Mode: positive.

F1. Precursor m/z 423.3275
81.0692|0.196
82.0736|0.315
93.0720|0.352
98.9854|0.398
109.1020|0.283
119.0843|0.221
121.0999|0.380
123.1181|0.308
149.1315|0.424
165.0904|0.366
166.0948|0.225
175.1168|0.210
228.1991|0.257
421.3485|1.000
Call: Best ion formula, uncertain: C29H43O2+. A better scan would help confirm this. Much of the strong signal is not assigned to this ion. RT 8.1 min.

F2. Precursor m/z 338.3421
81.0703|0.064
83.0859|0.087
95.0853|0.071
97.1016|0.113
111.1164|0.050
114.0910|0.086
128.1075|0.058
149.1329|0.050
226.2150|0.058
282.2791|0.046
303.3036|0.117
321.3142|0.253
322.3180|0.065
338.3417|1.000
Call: Main product ions: 321.3142 C22H41O+, 303.3036 C22H39+, 97.1016 C7H13+. Tentatively the lipid FA 22:1 amide (C22H43NO, [M+H]+). RT 7.6 min.

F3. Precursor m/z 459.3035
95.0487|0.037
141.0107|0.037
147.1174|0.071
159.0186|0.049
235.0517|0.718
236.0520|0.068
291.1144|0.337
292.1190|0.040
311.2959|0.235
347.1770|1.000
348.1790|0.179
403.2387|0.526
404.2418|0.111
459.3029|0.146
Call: Fragment formulas: 403.2387 C24H36O3P+, 347.1770 C20H28O3P+, 291.1144 C16H20O3P+, 235.0517 C12H12O3P+, 147.1174 C11H15+. Likely formula C28H43O3P ([M+H]+, ion C28H44O3P+). Class: Benzene and substituted derivatives. RT 7.7 min.
Possible structures for C28H43O3P [M+H]+ (probability): bis(2,4-ditert-butylphenyl) hydrogen phosphite, CC(C)(C)c1ccc(OP(O)Oc2ccc(C(C)(C)C)cc2C(C)(C)C)c(C(C)(C)C)c1 (0.49) | bis(3,5-ditert-butylphenyl) hydrogen phosphite, CC(C)(C)c1cc(OP(O)Oc2cc(C(C)(C)C)cc(C(C)(C)C)c2)cc(C(C)(C)C)c1 (0.03) | bis(3,4-ditert-butylphenyl) hydrogen phosphite, CC(C)(C)c1ccc(OP(O)Oc2ccc(C(C)(C)C)c(C(C)(C)C)c2)cc1C(C)(C)C (0.03) | none of these (0.45)

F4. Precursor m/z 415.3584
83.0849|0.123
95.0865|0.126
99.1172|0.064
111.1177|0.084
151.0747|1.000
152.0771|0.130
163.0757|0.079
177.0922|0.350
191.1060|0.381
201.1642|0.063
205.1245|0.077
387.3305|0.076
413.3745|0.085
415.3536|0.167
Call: Best ion formula, uncertain: C28H47O2+. A better scan would help confirm this. RT 8.3 min.
Possible structures for C28H46O2 [M+H]+ (probability): CC(=CCCC1(C)CCc2cc(O)c(C)c(C)c2O1)CCCC(C)CCCC(C)C (0.13) | CC(C)=CCCC(C)CCCC(C)CCCC1(C)CCc2cc(O)c(C)c(C)c2O1 (0.11) | CC(=CCCC(C)CCCC1(C)CCc2cc(O)c(C)c(C)c2O1)CCCC(C)C (0.08) | CC(=CCCC1(C)CCc2c(C)c(O)cc(C)c2O1)CCCC(C)CCCC(C)C (0.06) | CC(C)=CCCC(C)CCCC(C)CCCC1(C)CCc2c(C)c(O)cc(C)c2O1 (0.04) | none of these (0.58)

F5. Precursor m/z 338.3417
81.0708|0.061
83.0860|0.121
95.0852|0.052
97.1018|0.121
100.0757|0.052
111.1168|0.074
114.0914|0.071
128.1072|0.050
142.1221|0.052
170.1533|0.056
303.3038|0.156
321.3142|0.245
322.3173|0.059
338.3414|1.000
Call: Fragments: 321.3142 C22H41O+, 303.3038 C22H39+. Tentatively the lipid FA 22:1 amide (C22H43NO, [M+H]+). RT 7.6 min.

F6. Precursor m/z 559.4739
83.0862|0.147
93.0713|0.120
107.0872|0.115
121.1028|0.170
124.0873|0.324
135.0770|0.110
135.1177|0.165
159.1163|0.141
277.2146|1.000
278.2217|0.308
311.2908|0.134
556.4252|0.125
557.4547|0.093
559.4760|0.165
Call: Best ion formula, uncertain: C36H63O4+. A better scan would help confirm this. RT 8.0 min.

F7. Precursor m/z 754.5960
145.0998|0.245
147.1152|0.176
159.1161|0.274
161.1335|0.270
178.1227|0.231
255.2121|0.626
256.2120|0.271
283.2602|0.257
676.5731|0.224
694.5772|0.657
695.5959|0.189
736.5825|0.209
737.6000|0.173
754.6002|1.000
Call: Best ion formula, uncertain: C47H80NO6+. A better scan would help confirm this. RT 7.8 min.

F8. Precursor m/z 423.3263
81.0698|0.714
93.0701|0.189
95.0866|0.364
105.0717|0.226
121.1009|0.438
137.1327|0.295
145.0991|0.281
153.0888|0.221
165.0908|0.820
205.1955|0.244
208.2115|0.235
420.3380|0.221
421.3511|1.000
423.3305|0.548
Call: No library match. No formula scored well. Fragments with one fitting formula: 137.1327 C10H17+, 121.1009 C9H13+, 81.0698 C6H9+. RT 8.1 min.

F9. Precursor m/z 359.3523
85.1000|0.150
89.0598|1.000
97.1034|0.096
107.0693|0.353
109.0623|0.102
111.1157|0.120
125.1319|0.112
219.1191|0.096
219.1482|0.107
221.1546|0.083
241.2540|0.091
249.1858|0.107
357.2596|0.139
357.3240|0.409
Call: Main product ions: 125.1319 C9H17+, 107.0693 C4H11O3+. Likely formula C22H46O3 ([M+H]+, ion C22H47O3+). RT 7.8 min.
Possible structures for C22H46O3 [M+H]+ (probability): 2-(2-octadecoxyethoxy)ethanol, CCCCCCCCCCCCCCCCCCOCCOCCO (0.44) | 2-methoxy-3-octadecoxypropan-1-ol, CCCCCCCCCCCCCCCCCCOCC(CO)OC (0.06) | 2-[2-(16-methylheptadecoxy)ethoxy]ethanol, CC(C)CCCCCCCCCCCCCCCOCCOCCO (0.04) | none of these (0.46)

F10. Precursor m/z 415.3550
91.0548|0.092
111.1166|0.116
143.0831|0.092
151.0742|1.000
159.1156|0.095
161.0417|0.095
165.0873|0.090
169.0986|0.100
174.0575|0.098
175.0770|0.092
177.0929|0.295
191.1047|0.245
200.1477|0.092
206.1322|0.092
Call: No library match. No formula scored well. Fragments with one fitting formula: 111.1166 C8H15+. RT 8.1 min.

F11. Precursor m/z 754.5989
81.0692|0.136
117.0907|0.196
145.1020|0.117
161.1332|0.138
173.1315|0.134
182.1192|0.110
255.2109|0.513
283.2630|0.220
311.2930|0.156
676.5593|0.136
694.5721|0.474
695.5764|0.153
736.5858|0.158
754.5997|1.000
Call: Fragment formulas: 736.5858 C47H78NO5+, 283.2630 C18H35O2+, 255.2109 C19H27+, 117.0907 C6H13O2+. Best ion formula, uncertain: C47H80NO6+. RT 7.8 min.

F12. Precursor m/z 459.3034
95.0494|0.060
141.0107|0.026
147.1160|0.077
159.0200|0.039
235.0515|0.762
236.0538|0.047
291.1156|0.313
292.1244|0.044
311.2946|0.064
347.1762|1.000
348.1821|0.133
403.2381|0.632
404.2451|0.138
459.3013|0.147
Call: Fragment formulas: 403.2381 C24H36O3P+, 347.1762 C20H28O3P+, 235.0515 C12H12O3P+, 147.1160 C11H15+. Likely formula C28H43O3P ([M+H]+, ion C28H44O3P+). Class: Benzene and substituted derivatives. RT 7.6 min.
Possible structures for C28H43O3P [M+H]+ (probability): bis(2,4-ditert-butylphenyl) hydrogen phosphite, CC(C)(C)c1ccc(OP(O)Oc2ccc(C(C)(C)C)cc2C(C)(C)C)c(C(C)(C)C)c1 (0.49) | bis(3,5-ditert-butylphenyl) hydrogen phosphite, CC(C)(C)c1cc(OP(O)Oc2cc(C(C)(C)C)cc(C(C)(C)C)c2)cc(C(C)(C)C)c1 (0.03) | bis(3,4-ditert-butylphenyl) hydrogen phosphite, CC(C)(C)c1ccc(OP(O)Oc2ccc(C(C)(C)C)c(C(C)(C)C)c2)cc1C(C)(C)C (0.03) | none of these (0.45)

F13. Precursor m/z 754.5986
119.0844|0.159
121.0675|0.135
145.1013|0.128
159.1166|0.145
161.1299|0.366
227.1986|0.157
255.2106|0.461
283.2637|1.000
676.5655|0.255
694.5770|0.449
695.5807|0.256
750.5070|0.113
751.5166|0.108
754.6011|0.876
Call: Best ion formula, uncertain: C47H80NO6+. A better scan would help confirm this. RT 8.1 min.

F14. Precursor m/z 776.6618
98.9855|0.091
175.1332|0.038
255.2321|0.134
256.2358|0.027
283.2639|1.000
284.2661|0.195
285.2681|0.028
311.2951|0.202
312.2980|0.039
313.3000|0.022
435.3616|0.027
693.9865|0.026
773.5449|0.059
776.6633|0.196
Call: Assigned ions: 311.2951 C20H39O2+, 283.2639 C18H35O2+, 255.2321 C16H31O2+. Best ion formula, uncertain: C44H90NO9+. RT 8.1 min.
Possible structures for C44H86O9 [M+NH4]+ (probability): CCCCCCCCCCCCCCCC(=O)OCCOCCOCCOCCOCCOCCOC(=O)CCCCCCCCCCCCCCC (0.30) | none of these (0.70)

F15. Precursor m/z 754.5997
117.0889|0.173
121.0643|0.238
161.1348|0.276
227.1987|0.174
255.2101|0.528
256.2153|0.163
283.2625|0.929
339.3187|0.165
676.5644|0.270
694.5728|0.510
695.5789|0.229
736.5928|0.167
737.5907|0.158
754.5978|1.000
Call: Best ion formula, uncertain: C47H80NO6+. A better scan would help confirm this. RT 8.0 min.

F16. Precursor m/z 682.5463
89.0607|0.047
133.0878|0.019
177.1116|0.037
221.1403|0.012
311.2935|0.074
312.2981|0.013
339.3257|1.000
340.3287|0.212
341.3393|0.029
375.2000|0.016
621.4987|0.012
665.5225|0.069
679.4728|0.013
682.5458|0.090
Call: Fragment formulas: 339.3257 C22H43O2+, 311.2935 C20H39O2+. Likely formula C36H72O10 ([M+NH4]+, ion C36H76NO10+). RT 7.7 min.
Possible structures for C36H72O10 [M+NH4]+ (probability): CCCCCCCCCCCCCCCCCCCC(=O)OCCOCCOCCOCCOCCOCCOCCOCCO (in silico) (0.18) | CCCCCCCCC=CCCCCCCCCOCCOCCOCCOCCOCCOCCOCCOCCOCCO (0.05) | none of these (0.77)

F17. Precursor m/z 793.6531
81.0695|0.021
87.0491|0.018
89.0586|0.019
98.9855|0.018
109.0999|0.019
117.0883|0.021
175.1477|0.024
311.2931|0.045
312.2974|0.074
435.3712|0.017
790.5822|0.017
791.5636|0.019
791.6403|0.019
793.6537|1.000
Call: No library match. No formula scored well. Fragments with one fitting formula: 81.0695 C6H9+. RT 8.1 min.

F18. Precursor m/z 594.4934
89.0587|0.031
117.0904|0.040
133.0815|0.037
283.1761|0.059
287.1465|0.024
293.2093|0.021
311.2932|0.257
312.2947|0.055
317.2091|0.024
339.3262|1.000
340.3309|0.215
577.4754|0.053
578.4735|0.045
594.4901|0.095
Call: Likely formula C32H64O8 ([M+NH4]+, ion C32H68NO8+). Much of the strong signal is not assigned to this ion. RT 7.8 min.

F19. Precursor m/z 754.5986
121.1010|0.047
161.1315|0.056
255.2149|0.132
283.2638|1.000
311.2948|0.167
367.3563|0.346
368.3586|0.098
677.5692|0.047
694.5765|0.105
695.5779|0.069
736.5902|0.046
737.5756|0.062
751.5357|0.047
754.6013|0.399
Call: Fragment formulas: 694.5765 C45H76NO4+, 367.3563 C24H47O2+, 311.2948 C20H39O2+, 283.2638 C18H35O2+. Best ion formula, uncertain: C47H80NO6+. RT 8.2 min.

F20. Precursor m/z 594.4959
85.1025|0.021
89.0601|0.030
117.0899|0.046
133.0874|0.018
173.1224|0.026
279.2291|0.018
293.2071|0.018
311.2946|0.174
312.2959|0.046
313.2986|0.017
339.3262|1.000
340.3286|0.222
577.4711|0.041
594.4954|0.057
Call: Likely formula C32H64O8 ([M+NH4]+, ion C32H68NO8+). Much of the strong signal is not assigned to this ion. RT 7.8 min.

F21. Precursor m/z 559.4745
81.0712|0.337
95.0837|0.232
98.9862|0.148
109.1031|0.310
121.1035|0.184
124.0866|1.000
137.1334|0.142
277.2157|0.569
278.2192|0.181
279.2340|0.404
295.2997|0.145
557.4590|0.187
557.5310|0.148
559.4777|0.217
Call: Best ion formula, uncertain: C36H63O4+. A better scan would help confirm this. Much of the strong signal is not assigned to this ion. RT 8.0 min.

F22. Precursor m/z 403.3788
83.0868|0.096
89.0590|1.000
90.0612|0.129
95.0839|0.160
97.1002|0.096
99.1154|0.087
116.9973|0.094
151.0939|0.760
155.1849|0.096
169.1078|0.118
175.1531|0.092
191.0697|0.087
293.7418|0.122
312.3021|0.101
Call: Likely formula C24H50O4 ([M+H]+, ion C24H51O4+). RT 7.7 min.

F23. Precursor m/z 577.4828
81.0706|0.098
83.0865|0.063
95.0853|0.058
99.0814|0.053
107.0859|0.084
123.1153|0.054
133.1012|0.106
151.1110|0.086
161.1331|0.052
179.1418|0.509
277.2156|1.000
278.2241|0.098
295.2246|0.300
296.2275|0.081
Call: Fragments: 277.2156 C18H29O2+, 151.1110 C10H15O+, 133.1012 C10H13+, 107.0859 C8H11+, 95.0853 C7H11+, 81.0706 C6H9+. Best ion formula, uncertain: C36H65O5+. RT 8.3 min.

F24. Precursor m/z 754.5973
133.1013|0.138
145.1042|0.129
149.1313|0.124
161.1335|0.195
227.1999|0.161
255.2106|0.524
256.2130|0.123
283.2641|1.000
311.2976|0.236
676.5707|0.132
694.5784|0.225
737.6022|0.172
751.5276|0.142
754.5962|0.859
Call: Assigned ions: 283.2641 C18H35O2+, 255.2106 C19H27+. Best ion formula, uncertain: C47H80NO6+. RT 8.0 min.

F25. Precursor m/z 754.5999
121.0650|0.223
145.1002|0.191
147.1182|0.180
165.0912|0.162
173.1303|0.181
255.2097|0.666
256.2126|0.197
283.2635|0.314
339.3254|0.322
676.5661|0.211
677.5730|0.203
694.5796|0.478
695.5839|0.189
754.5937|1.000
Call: Best ion formula, uncertain: C47H80NO6+. A better scan would help confirm this. RT 7.9 min.

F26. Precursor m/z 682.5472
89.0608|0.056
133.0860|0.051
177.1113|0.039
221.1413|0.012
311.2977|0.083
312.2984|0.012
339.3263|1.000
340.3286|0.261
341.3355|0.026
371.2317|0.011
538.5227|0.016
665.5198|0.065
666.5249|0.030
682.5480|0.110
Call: Fragment formulas: 665.5198 C36H73O10+, 339.3263 C22H43O2+. Likely formula C36H72O10 ([M+NH4]+, ion C36H76NO10+). RT 7.7 min.
Possible structures for C36H72O10 [M+NH4]+ (probability): CCCCCCCCCCCCCCCCCCCC(=O)OCCOCCOCCOCCOCCOCCOCCOCCO (in silico) (0.18) | CCCCCCCCC=CCCCCCCCCOCCOCCOCCOCCOCCOCCOCCOCCOCCO (0.05) | none of these (0.77)

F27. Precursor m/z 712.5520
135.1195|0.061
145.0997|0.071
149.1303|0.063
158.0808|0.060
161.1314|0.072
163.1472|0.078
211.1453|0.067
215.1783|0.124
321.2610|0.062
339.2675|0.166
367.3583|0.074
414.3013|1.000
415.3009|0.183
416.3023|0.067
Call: Fragments: 414.3013 C26H40NO3+, 339.2675 C24H35O+, 163.1472 C12H19+, 161.1314 C12H17+, 158.0808 C7H12NO3+. [M+H]+ of C44H73NO6; a weak lead is CCCCCC=CCC=CCCCCCCCC(=O)OC1CCC2(C)C(CCC3C2CC(O)C2(C)C(C(C)CCC(=O)NCC(=O)O)CCC32)C1 or something close to it. Class: Steroids and steroid derivatives. RT 8.4 min.
Possible structures for C44H73NO6 [M+H]+ (probability): CCCCCC=CCC=CCCCCCCCC(=O)OC1CCC2(C)C(CCC3C2CC(O)C2(C)C(C(C)CCC(=O)NCC(=O)O)CCC32)C1 (0.54) | none of these (0.46)

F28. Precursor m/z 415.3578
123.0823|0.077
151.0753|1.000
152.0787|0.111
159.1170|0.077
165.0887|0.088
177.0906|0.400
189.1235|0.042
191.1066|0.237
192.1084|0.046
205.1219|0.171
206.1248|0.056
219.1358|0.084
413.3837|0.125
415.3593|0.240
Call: Main product ions: 177.0906 C11H13O2+, 151.0753 C9H11O2+. Best ion formula, uncertain: C28H47O2+. Class: Prenol lipids. RT 8.3 min.
Possible structures for C28H46O2 [M+H]+ (probability): CC(C)=CCCC(C)CCCC(C)CCCC1(C)CCc2cc(O)c(C)c(C)c2O1 (0.22) | CC(C)=CCCC(C)CCCC(C)CCCC1(C)CCc2c(C)c(O)cc(C)c2O1 (0.13) | none of these (0.65)

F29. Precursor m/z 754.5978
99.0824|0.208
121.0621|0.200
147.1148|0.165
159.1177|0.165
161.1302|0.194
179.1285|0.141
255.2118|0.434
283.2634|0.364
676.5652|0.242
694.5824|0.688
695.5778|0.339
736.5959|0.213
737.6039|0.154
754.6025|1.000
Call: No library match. No formula scored well. RT 7.8 min.

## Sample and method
Source: Homo sapiens
Mass spectrometer: maXis
Run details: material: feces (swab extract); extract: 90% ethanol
Data set: AMG 500 09202016
Tags: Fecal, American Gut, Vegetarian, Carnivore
